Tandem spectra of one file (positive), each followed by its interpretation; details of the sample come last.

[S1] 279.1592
149.0235:100[C8H5O3+] 220.9709:4 252.9254:4 262.1799:19
Result: Ion C16H23O4+, likely [M+H]+ of C16H22O4; structure open. Likely class: Benzene and substituted derivatives. This scan alone may not settle the call. RT 80 s.
Candidates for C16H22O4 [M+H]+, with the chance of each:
  Dibutyl phthalate, CCCCOC(=O)c1ccccc1C(=O)OCCCC: 0.30
  Diisobutyl phthalate, CC(C)COC(=O)c1ccccc1C(=O)OCC(C)C: 0.10
  MEHP, CCCCC(CC)COC(=O)c1ccccc1C(=O)O: 0.07
  Octyl hydrogen phthalate, CCCCCCCCOC(=O)c1ccccc1C(=O)O: 0.05
  something else: 0.48

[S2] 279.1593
149.0234:100[C8H5O3+] 252.9279:8 262.1801:19
Result: Ion C16H23O4+, likely [M+H]+ of C16H22O4; structure open. Likely class: Benzene and substituted derivatives. This scan alone may not settle the call. RT 106 s.
Candidates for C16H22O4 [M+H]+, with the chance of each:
  Dibutyl phthalate, CCCCOC(=O)c1ccccc1C(=O)OCCCC: 0.30
  Diisobutyl phthalate, CC(C)COC(=O)c1ccccc1C(=O)OCC(C)C: 0.10
  MEHP, CCCCC(CC)COC(=O)c1ccccc1C(=O)O: 0.07
  Octyl hydrogen phthalate, CCCCCCCCOC(=O)c1ccccc1C(=O)O: 0.05
  something else: 0.48

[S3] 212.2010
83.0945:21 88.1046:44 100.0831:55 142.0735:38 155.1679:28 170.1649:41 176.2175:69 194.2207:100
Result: Best ion formula, uncertain: C13H26NO+. Some main peaks are unassigned, so the spectrum may be mixed. RT 110 s.

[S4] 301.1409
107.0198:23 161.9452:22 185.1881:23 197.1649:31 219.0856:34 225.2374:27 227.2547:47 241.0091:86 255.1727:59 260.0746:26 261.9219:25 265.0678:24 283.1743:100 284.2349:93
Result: The ion is C16H22NaO4+. This ion alone may not settle the call. Some main peaks are unassigned, so the spectrum may be mixed. RT 127 s.

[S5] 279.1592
149.0234:100[C8H5O3+] 198.8962:7 262.1797:12
Result: The ion is C16H23O4+. Likely class: Benzene and substituted derivatives. This scan alone may not settle the call. RT 132 s.
Candidates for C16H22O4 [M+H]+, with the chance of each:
  Dibutyl phthalate, CCCCOC(=O)c1ccccc1C(=O)OCCCC: 0.25
  Diisobutyl phthalate, CC(C)COC(=O)c1ccccc1C(=O)OCC(C)C: 0.06
  Octyl hydrogen phthalate, CCCCCCCCOC(=O)c1ccccc1C(=O)O: 0.05
  something else: 0.64

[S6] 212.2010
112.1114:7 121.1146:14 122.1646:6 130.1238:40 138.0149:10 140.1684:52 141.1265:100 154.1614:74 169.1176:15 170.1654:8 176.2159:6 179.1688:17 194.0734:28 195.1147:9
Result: Best ion formula, uncertain: C13H26NO+. This scan alone may not settle the call. Some main peaks are unassigned, so the spectrum may be mixed. RT 136 s.

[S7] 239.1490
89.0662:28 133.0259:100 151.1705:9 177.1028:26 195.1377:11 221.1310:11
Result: The ion is C10H23O6+. This scan alone may not settle the call. Some main peaks are unassigned, so the spectrum may be mixed. RT 155 s.

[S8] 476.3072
128.9533:7 131.0706:4[C6H11O3+] 133.0860:100[C6H13O3+] 177.1123:30[C8H17O4+] 459.2811:7[C20H43O11+]
Result: Likely decaethylene glycol, OCCOCCOCCOCCOCCOCCOCCOCCOCCOCCO (C20H42O11, [M+NH4]+). Likely class: Organooxygen compounds. RT 160 s.
Candidates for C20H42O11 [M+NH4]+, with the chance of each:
  decaethylene glycol, OCCOCCOCCOCCOCCOCCOCCOCCOCCOCCO: 0.89
  something else: 0.11

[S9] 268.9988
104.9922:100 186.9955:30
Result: Likely salt cluster ion: C6H9O6Na4+. RT 168 s.

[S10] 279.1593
128.9535:24 149.0234:100[C8H5O3+] 262.1801:16 279.1572:33[precursor]
Result: Ion C16H23O4+, likely [M+H]+ of C16H22O4; structure open. Likely class: Benzene and substituted derivatives. This scan alone may not settle the call. RT 170 s.
Candidates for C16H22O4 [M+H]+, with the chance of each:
  Dibutyl phthalate, CCCCOC(=O)c1ccccc1C(=O)OCCCC: 0.27
  Diisobutyl phthalate, CC(C)COC(=O)c1ccccc1C(=O)OCC(C)C: 0.05
  Octyl hydrogen phthalate, CCCCCCCCOC(=O)c1ccccc1C(=O)O: 0.05
  something else: 0.63

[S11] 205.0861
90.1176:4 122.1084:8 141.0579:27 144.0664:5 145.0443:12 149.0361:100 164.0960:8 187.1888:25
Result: Likely siloxane background ion. This scan alone may not settle the call. RT 187 s.

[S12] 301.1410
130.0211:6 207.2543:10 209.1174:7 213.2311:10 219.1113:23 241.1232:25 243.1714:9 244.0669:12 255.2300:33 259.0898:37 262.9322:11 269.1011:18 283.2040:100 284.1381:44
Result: The ion is C16H22NaO4+. This ion alone may not settle the call. Some main peaks are unassigned, so the spectrum may be mixed. RT 190 s.

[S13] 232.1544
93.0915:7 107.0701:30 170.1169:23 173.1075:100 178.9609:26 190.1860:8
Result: Best ion formula, uncertain: C11H22NO4+. This scan alone may not settle the call. RT 190 s.

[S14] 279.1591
149.0234:100[C8H5O3+] 262.1799:14
Result: Ion C16H23O4+, likely [M+H]+ of C16H22O4; structure open. Likely class: Benzene and substituted derivatives. RT 204 s.
Candidates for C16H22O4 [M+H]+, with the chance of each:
  Dibutyl phthalate, CCCCOC(=O)c1ccccc1C(=O)OCCCC: 0.30
  Diisobutyl phthalate, CC(C)COC(=O)c1ccccc1C(=O)OCC(C)C: 0.11
  MEHP, CCCCC(CC)COC(=O)c1ccccc1C(=O)O: 0.07
  Octyl hydrogen phthalate, CCCCCCCCOC(=O)c1ccccc1C(=O)O: 0.05
  something else: 0.47

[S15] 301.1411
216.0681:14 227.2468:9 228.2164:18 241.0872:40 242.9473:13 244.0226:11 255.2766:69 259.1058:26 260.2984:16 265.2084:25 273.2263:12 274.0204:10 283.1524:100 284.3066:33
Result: The ion is C16H22NaO4+. This ion alone may not settle the call. Some main peaks are unassigned, so the spectrum may be mixed. RT 216 s.

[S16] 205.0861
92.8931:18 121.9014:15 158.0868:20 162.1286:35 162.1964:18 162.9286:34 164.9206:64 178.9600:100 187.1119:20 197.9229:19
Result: Likely inorganic or metal-containing ion. RT 225 s.

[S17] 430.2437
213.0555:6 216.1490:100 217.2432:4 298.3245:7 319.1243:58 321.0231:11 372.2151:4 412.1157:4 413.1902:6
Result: The ion is C21H36NO8+. This scan alone may not settle the call. RT 238 s.

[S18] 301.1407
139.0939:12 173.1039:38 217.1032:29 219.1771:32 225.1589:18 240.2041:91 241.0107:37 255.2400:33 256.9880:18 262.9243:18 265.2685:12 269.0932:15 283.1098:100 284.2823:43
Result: The ion is C16H22NaO4+. This ion alone may not settle the call. Some main peaks are unassigned, so the spectrum may be mixed. RT 240 s.

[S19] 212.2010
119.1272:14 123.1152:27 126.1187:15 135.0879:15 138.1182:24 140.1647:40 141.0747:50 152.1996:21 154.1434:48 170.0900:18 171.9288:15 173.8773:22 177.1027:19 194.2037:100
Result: Best ion formula, uncertain: C13H26NO+. This scan alone may not settle the call. Some main peaks are unassigned, so the spectrum may be mixed. RT 247 s.

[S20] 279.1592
149.0234:100[C8H5O3+] 220.9709:5 223.1918:11 262.1801:11
Result: Ion C16H23O4+, likely [M+H]+ of C16H22O4; structure open. Likely class: Benzene and substituted derivatives. This scan alone may not settle the call. RT 254 s.
Candidates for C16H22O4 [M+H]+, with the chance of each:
  Dibutyl phthalate, CCCCOC(=O)c1ccccc1C(=O)OCCCC: 0.30
  Diisobutyl phthalate, CC(C)COC(=O)c1ccccc1C(=O)OCC(C)C: 0.10
  MEHP, CCCCC(CC)COC(=O)c1ccccc1C(=O)O: 0.07
  Octyl hydrogen phthalate, CCCCCCCCOC(=O)c1ccccc1C(=O)O: 0.05
  something else: 0.48

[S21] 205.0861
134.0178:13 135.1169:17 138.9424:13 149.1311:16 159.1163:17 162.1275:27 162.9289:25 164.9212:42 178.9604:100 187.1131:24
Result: Likely inorganic or metal-containing ion. RT 260 s.

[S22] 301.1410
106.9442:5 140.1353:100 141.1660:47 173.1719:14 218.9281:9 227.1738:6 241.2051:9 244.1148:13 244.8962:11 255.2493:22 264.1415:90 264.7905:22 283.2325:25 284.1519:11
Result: The ion is C16H22NaO4+. This ion alone may not settle the call. Some main peaks are unassigned, so the spectrum may be mixed. RT 265 s.

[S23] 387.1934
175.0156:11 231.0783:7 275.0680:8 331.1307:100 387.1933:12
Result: Neutral losses: C4H8 to 331.1307. Tentative formulas, best first: C19H32O6P+ (100% of fragment height). RT 273 s.

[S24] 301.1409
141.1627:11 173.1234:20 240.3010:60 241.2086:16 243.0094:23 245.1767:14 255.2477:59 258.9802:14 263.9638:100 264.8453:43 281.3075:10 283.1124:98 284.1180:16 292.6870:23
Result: Best ion formula, uncertain: C16H22NaO4+. This scan alone may not settle the call. Some main peaks are unassigned, so the spectrum may be mixed. RT 288 s.

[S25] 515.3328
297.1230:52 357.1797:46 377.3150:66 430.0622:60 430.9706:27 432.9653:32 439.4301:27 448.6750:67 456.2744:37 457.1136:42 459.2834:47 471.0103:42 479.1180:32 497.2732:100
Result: The ion is C26H47N2O8+. This ion alone may not settle the call. Some main peaks are unassigned, so the spectrum may be mixed. RT 289 s.

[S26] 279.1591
95.0853:5[C7H11+] 149.0234:100[C8H5O3+] 262.1810:8
Result: Ion C16H23O4+, likely [M+H]+ of C16H22O4; structure open. RT 292 s.
Candidates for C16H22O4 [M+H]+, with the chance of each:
  Dibutyl phthalate, CCCCOC(=O)c1ccccc1C(=O)OCCCC: 0.30
  Diisobutyl phthalate, CC(C)COC(=O)c1ccccc1C(=O)OCC(C)C: 0.07
  MEHP, CCCCC(CC)COC(=O)c1ccccc1C(=O)O: 0.05
  something else: 0.58

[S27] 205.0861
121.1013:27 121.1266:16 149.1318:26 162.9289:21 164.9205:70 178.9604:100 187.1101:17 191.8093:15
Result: Likely inorganic or metal-containing ion. RT 298 s.

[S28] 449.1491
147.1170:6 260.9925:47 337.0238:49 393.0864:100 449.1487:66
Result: Neutral losses: C4H8 to 393.0864. Low-mass fragments fit 147.1170 C11H15+. Tentative formulas, best first: C19H31O8P2+ (100% of fragment height). RT 304 s.

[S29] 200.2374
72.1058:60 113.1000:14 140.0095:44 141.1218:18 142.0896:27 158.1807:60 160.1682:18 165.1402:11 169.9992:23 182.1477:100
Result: Best ion formula, uncertain: C13H30N+. Some main peaks are unassigned, so the spectrum may be mixed. RT 312 s.

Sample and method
Species: Homo sapiens
Instrument: LTQ Orbitrap Velos
Study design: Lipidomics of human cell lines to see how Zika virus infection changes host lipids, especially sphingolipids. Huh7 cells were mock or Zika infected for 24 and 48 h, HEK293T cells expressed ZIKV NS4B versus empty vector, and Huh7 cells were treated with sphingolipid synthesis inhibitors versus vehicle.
Method: positive ion mode lipidomics, LC-MS/MS
Material: cultured cells (lipid extract)
Treatment: mock infection
Strain: Huh7 cell line
Time: 24 h post infection
Project: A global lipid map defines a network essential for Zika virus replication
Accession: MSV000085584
